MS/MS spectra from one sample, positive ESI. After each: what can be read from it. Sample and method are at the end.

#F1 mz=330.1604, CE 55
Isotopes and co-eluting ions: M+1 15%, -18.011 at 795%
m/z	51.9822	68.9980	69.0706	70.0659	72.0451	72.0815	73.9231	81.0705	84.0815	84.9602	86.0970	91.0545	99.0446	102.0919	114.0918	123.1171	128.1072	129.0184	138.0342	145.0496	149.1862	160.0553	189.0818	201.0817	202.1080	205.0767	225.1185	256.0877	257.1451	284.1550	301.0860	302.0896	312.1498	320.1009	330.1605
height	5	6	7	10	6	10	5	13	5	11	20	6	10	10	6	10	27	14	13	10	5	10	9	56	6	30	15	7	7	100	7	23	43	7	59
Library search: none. No confident formula. Precursor loses H2O to 312.1498, CH2O2 to 284.1550. Fragments with one fitting formula: 129.0184 C5H5O4+, 128.1072 C7H14NO+, 123.1171 C9H15+, 114.0918 C6H12NO+, 102.0919 C5H12NO+, 99.0446 C5H7O2+, 91.0545 C7H7+, 86.0970 C5H12N+, 84.0815 C5H10N+, 81.0705 C6H9+, 72.0451 C3H6NO+, 69.0706 C5H9+. Retention time: 255 s.

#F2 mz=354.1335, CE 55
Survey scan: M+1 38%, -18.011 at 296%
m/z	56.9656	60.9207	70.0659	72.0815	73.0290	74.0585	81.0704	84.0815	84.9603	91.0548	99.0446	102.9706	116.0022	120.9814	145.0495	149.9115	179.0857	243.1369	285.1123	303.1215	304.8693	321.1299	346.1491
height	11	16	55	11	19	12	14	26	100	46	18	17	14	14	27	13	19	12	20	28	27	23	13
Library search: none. No confident formula. Fragments with one fitting formula: 99.0446 C5H7O2+, 91.0548 C7H7+, 84.0815 C5H10N+, 81.0704 C6H9+, 73.0290 C3H5O2+, 72.0815 C4H10N+. Retention time: 259 s.

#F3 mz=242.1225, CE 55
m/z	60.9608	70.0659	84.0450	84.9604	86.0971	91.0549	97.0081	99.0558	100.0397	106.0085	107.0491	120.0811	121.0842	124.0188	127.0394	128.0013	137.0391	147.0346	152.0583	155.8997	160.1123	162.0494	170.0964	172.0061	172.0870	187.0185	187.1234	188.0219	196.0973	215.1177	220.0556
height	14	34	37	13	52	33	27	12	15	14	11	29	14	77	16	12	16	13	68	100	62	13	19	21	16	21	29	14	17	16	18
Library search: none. No confident formula. Fragments with one fitting formula: 120.0811 C8H10N+, 107.0491 C7H7O+, 100.0397 C4H6NO2+, 99.0558 C4H7N2O+, 91.0549 C7H7+, 86.0971 C5H12N+, 84.0450 C4H6NO+. Retention time: 259 s.

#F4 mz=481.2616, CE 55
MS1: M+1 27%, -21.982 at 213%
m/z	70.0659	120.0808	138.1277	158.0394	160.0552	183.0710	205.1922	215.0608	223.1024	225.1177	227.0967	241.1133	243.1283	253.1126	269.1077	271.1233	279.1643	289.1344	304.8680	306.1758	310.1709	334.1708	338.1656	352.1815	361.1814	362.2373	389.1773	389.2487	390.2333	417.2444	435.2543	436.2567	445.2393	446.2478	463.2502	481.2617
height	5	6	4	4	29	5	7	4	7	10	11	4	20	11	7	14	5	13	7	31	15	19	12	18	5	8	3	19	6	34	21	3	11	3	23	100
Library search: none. No confident formula. Fragments with one fitting formula: 120.0808 C8H10N+. Retention time: 262 s.

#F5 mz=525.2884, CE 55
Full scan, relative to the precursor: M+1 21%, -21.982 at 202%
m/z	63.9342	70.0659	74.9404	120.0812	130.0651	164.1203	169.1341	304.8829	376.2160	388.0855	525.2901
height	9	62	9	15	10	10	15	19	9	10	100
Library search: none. No confident formula. Fragments with one fitting formula: 169.1341 C9H17N2O+, 120.0812 C8H10N+. Retention time: 265 s.

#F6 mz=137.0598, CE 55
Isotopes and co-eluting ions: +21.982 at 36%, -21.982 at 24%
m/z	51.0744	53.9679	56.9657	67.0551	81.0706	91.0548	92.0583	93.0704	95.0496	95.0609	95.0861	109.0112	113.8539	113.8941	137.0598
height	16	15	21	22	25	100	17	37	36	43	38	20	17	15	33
ion	-	-	-	C5H7+ loss of C3H2O2	C6H9+ loss of C2O2	C7H7+ loss of CH2O2	-	C7H9+ loss of CO2	C6H7O+ loss of C2H2O	-	-	-	-	-	precursor
C8H9O2+; most likely C8H8O2 as [M+H]+. No structure assigned. This scan alone may not settle the call. Retention time: 267 s.
Possible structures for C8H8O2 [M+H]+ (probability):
Phenylacetic acid, O=C(O)Cc1ccccc1, p=0.35
Benzyl formate, O=COCc1ccccc1, p=0.07
o-Toluic acid, Cc1ccccc1C(=O)O, p=0.04
not listed, p=0.54

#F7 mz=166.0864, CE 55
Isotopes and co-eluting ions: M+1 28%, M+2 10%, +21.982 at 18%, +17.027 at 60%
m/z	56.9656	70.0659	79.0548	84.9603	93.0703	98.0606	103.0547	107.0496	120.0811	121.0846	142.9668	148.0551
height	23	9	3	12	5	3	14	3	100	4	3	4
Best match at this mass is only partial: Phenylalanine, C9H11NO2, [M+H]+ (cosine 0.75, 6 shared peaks). No confident formula. Precursor loses CH2O2 to 120.0811. Fragments with one fitting formula: 120.0811 C8H10N+, 103.0547 C8H7+. Retention time: 267 s.

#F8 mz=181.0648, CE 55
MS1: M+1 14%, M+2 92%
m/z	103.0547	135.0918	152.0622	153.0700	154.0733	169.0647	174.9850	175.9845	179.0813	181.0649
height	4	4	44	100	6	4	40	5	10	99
ion	-	-	C12H8+•	C12H9+ loss of CO	-	-	-	-	-	precursor
C13H9O+; most likely C13H8O as [M+H]+. No structure assigned. Retention time: 269 s.
Possible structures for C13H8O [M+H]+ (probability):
Fluorenone, O=C1c2ccccc2-c2ccccc21, p=0.43
Phenalen-1-one, O=C1C=Cc2cccc3cccc1c23, p=0.06
not listed, p=0.51

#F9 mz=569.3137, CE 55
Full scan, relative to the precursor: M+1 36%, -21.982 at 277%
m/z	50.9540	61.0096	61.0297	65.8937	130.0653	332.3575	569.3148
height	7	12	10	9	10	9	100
The ion is C24H50NaO13+. Another ion of the same compound would help confirm this. Retention time: 274 s.

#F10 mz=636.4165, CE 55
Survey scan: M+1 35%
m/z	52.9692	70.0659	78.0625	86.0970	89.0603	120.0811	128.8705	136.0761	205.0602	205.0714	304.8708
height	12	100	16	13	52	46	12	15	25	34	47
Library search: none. No confident formula. Fragments with one fitting formula: 136.0761 C8H10NO+, 120.0811 C8H10N+, 89.0603 C4H9O2+, 86.0970 C5H12N+. Retention time: 280 s.

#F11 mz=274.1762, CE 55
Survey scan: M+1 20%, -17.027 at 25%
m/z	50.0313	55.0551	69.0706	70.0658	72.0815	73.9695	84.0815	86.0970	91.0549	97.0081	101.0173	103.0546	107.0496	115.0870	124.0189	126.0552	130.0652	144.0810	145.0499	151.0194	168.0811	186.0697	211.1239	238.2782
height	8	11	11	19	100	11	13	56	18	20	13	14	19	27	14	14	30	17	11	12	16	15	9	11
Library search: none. No confident formula. Fragments with one fitting formula: 145.0499 C6H9O4+, 126.0552 C6H8NO2+, 115.0870 C5H11N2O+, 86.0970 C5H12N+, 84.0815 C5H10N+, 70.0658 C4H8N+. Retention time: 288 s.

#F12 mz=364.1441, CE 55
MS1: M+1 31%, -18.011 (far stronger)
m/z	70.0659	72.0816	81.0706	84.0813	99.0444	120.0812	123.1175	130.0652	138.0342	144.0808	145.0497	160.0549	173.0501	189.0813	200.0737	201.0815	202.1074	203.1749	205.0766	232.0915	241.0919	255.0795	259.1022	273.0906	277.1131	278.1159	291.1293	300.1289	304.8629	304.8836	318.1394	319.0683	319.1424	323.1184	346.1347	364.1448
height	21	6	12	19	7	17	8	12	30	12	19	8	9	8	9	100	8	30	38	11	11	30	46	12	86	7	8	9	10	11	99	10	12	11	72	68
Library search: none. No confident formula. Precursor loses H2O to 346.1347, CH2O2 to 318.1394. Fragments with one fitting formula: 130.0652 C9H8N+, 123.1175 C9H15+, 120.0812 C8H10N+, 99.0444 C5H7O2+, 84.0813 C5H10N+, 81.0706 C6H9+, 70.0659 C4H8N+. Retention time: 294 s.

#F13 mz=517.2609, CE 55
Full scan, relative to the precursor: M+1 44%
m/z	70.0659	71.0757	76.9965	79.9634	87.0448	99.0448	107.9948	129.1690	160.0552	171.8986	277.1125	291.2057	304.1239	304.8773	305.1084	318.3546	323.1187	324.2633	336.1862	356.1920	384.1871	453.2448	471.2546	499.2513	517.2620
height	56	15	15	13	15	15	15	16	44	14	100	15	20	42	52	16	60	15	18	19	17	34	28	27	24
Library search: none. No confident formula. Precursor loses H2O to 499.2513. Fragments with one fitting formula: 99.0448 C5H7O2+, 87.0448 C4H7O2+. Retention time: 298 s.

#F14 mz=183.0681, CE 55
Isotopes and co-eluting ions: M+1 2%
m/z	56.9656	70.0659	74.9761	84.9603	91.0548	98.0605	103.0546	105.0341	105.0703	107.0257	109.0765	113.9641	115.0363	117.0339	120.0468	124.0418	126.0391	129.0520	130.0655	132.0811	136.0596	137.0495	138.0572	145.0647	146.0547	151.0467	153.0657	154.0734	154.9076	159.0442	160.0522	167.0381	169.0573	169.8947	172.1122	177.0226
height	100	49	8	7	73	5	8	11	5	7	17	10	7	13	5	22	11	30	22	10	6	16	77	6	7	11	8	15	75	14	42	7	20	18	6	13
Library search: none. No confident formula. Fragments with one fitting formula: 132.0811 C9H10N+, 130.0655 C9H8N+, 109.0765 C6H9N2+, 105.0703 C8H9+, 103.0546 C8H7+, 91.0548 C7H7+. Retention time: 301 s.

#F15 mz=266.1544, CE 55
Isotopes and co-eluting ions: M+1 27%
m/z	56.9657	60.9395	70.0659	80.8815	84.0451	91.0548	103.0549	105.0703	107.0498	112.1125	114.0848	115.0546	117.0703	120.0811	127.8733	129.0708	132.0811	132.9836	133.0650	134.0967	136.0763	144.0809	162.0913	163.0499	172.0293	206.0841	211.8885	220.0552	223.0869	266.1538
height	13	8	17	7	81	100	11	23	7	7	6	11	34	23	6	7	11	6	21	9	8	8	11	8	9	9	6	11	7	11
ion	-	-	C4H8N+ loss of C14H12O	-	C4H6NO+ loss of C14H14	C7H7+ loss of C11H13NO	C8H7+ loss of C10H13NO	C8H9+ loss of C10H11NO	C7H7O+ loss of C11H13N	C7H14N+ loss of C11H6O	-	C9H7+ loss of C9H13NO	C9H9+ loss of C9H11NO	C8H10N+ loss of C10H10O	-	C10H9+ loss of C8H11NO	C9H10N+ loss of C9H10O	-	C9H9O+ loss of C9H11N	C9H12N+ loss of C9H8O	C8H10NO+ loss of C10H10	C10H10N+ loss of C8H10O	C10H12NO+ loss of C8H8	-	-	-	-	-	-	precursor
Best ion formula, uncertain: C18H20NO+. Retention time: 302 s.

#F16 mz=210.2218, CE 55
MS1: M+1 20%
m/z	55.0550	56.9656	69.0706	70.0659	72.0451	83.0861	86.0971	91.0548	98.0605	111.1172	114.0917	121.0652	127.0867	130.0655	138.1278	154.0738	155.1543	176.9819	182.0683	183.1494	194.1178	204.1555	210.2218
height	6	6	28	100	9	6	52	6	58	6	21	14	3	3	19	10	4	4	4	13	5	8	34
ion	C4H7+ loss of C10H21N	-	C5H9+ loss of C9H19N	C4H8N+ loss of C10H20	-	C6H11+ loss of C8H17N	C5H12N+ loss of C9H16	-	-	C8H15+ loss of C6H13N	-	-	-	-	C9H16N+ loss of C5H12	-	-	-	-	-	-	-	precursor
C14H28N+; most likely C14H27N as [M+H]+. No structure assigned. Retention time: 305 s.

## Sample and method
Source: Bacteroides thetaiotaomicron
Mass spectrometer: Thermo Q-Exactive HF
Preparation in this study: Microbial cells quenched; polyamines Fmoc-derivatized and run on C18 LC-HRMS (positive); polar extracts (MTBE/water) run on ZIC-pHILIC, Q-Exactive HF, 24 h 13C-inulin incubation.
Treatment: 13C-labelled inulin tracer
Strain: ATCC 29148
Material: microbial cells
Method: Fmoc-derivatization-LC-HRMS
Time: 24 h
Study: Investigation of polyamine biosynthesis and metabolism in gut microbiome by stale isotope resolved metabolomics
